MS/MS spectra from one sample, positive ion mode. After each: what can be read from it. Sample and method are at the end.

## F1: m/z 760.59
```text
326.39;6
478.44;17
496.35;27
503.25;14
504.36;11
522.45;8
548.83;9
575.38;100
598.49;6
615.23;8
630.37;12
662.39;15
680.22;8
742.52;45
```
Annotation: Tentative composition C42H83NO8P+. tR 2136 s. Energy setting: 35.

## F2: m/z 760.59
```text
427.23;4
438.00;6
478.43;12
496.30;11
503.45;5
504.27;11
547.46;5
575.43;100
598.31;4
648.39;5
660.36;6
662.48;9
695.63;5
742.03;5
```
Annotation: Tentative composition C42H83NO8P+. tR 2139 s. Energy setting: 35.

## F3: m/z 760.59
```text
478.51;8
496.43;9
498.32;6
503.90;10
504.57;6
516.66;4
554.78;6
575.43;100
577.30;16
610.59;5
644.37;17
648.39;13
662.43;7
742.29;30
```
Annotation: Tentative composition C42H83NO8P+. This scan alone may not settle the call. tR 2142 s. Energy setting: 35.

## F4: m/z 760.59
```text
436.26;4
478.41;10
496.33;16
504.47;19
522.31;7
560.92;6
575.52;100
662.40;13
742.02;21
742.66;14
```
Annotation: Tentative composition C42H83NO8P+. This scan alone may not settle the call. tR 2143 s. Energy setting: 35.

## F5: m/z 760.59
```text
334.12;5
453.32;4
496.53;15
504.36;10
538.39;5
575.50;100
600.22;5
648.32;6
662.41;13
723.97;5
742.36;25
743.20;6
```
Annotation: Tentative composition C42H83NO8P+. This scan alone may not settle the call. tR 2146 s. Energy setting: 35.

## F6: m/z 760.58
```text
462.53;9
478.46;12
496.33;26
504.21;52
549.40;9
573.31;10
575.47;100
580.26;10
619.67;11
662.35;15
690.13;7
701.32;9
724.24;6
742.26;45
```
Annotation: Tentative composition C42H83NO8P+. This scan alone may not settle the call. tR 2148 s. Energy setting: 35.

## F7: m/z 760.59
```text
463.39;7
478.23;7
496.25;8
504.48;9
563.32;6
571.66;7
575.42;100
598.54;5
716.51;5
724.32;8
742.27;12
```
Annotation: Tentative composition C42H83NO8P+. This scan alone may not settle the call. tR 2150 s. Energy setting: 35.

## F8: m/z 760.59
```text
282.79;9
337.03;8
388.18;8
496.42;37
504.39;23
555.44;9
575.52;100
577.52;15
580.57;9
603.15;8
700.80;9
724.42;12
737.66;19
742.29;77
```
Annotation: Tentative composition C42H83NO8P+. tR 2152 s. Energy setting: 35.

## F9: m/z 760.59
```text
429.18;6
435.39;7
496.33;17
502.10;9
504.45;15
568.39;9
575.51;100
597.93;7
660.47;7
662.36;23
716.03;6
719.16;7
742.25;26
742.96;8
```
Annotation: Tentative composition C42H83NO8P+. Likely class: Glycerophospholipids. tR 2154 s. Energy setting: 35.

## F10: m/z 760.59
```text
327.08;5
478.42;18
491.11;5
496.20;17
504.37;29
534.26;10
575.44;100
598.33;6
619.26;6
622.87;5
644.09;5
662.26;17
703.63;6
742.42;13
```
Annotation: Tentative composition C42H83NO8P+. This scan alone may not settle the call. tR 2156 s. Energy setting: 35.

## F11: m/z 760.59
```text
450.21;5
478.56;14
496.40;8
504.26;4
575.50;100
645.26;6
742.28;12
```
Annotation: Tentative composition C42H83NO8P+. This scan alone may not settle the call. tR 2158 s. Energy setting: 35.

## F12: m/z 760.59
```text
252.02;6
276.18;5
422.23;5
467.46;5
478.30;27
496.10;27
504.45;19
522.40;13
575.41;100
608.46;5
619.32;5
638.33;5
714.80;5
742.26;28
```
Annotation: Tentative composition C42H83NO8P+. tR 2160 s. Energy setting: 35.

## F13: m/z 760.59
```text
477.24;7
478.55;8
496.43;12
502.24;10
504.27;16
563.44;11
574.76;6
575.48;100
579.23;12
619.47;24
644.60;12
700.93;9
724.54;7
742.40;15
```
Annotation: Tentative composition C42H83NO8P+. tR 2162 s. Energy setting: 35.

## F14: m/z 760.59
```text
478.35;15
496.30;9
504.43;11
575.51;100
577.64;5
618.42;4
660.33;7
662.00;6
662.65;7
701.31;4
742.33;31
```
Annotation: Tentative composition C42H83NO8P+. This scan alone may not settle the call. tR 2164 s. Energy setting: 35.

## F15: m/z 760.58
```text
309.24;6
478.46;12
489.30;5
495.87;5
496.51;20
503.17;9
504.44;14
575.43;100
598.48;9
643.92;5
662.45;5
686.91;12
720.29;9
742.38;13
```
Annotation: Tentatively the lipid PC 34:1 (C42H83NO8P, [M]+). tR 2166 s. Energy setting: 35.

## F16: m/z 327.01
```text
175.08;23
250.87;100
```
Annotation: Reads as inorganic or metal-containing ion. This scan alone may not settle the call. tR 2172 s. Energy setting: 35.

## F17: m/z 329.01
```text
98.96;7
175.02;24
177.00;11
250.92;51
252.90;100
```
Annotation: Reads as inorganic or metal-containing ion. tR 2172 s. Energy setting: 35.

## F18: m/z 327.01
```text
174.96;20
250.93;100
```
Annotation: Reads as inorganic or metal-containing ion. tR 2173 s. Energy setting: 35.

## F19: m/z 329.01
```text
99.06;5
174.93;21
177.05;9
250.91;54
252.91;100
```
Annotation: Reads as inorganic or metal-containing ion. tR 2173 s. Energy setting: 35.

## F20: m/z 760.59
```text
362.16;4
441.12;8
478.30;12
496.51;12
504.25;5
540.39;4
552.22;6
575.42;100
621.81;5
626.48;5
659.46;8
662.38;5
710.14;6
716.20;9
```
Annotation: Tentative composition C42H83NO8P+. tR 2174 s. Energy setting: 35.

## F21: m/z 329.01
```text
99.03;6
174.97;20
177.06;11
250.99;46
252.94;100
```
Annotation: Reads as inorganic or metal-containing ion. This scan alone may not settle the call. tR 2177 s. Energy setting: 35.

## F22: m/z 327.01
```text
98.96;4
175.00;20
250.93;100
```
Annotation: Reads as inorganic or metal-containing ion. This scan alone may not settle the call. tR 2177 s. Energy setting: 35.

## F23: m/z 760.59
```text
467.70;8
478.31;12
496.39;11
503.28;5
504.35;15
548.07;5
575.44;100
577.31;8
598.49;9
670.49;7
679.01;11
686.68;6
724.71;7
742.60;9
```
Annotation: Tentative composition C42H83NO8P+. tR 2177 s. Energy setting: 35.

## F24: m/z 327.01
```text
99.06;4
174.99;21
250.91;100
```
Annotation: Reads as inorganic or metal-containing ion. tR 2178 s. Energy setting: 35.

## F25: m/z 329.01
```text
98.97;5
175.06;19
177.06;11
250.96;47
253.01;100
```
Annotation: Reads as inorganic or metal-containing ion. This scan alone may not settle the call. tR 2179 s. Energy setting: 35.

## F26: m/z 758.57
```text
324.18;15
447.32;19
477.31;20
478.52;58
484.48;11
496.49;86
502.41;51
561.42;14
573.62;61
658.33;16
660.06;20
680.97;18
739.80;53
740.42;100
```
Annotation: Tentative composition C42H81NO8P+. This scan alone may not settle the call. tR 2179 s. Energy setting: 35.

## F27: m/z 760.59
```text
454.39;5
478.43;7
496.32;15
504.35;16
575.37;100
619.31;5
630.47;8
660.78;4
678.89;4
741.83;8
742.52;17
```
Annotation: Tentative composition C42H83NO8P+. tR 2179 s. Energy setting: 35.

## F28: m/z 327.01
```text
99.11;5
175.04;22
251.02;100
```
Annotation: Reads as inorganic or metal-containing ion. This scan alone may not settle the call. tR 2180 s. Energy setting: 35.

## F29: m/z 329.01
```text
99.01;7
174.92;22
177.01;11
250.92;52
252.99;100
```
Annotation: Reads as inorganic or metal-containing ion. This scan alone may not settle the call. tR 2181 s. Energy setting: 35.

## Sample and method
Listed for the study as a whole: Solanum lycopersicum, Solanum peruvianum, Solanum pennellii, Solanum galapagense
Acquired on: LTQ-FT (Thermo Fisher Scientific)
Sample: tissue: fruit; cultivar: Micro-Tom; organism: Solanum lycopersicum
Dataset: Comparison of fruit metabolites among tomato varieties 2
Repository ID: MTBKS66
